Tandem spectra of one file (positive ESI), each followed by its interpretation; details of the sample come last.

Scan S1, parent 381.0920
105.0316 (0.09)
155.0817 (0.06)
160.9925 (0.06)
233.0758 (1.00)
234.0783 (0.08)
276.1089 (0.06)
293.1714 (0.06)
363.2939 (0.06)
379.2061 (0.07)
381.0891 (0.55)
Formula candidates: C16H17N2O9+ (75% of fragment height). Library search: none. Eluted at 5.0 min.

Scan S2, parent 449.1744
149.0560 (0.01)
193.1190 (0.01)
233.0761 (0.02) [C11H14NaO4+]
234.0809 (0.01)
257.0996 (0.01)
261.1079 (0.01)
271.2032 (0.02)
327.1353 (0.01)
333.0395 (0.01)
333.0923 (0.36) [C15H18NaO7+]
334.0939 (0.07)
335.0978 (0.02)
447.2243 (0.01)
447.2687 (0.02)
449.1733 (1.00)
Tentative composition C21H30NaO9+. This scan alone may not settle the call. Eluted at 5.0 min.

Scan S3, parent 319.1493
160.9919 (0.02)
197.1136 (0.15) [C9H18NaO3+]
198.1219 (0.03)
265.1030 (0.02) [C12H18NaO5+ loss of C4H6]
319.1487 (1.00) [precursor]
The ion is C16H24NaO5+. This scan alone may not settle the call. Eluted at 5.1 min.
Candidates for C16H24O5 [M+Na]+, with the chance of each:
- 16% exiproben, CCCCCCOCC(O)COc1ccccc1C(=O)O
- 84% none of these

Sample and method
Source: Homo sapiens
Mass spectrometer: maXis
Run details: method: C18 RP-UHPLC, positive, Bruker maXis Impact; material: rectal swab; clinical group: pregnant; treatment: before probiotic supplement
Study: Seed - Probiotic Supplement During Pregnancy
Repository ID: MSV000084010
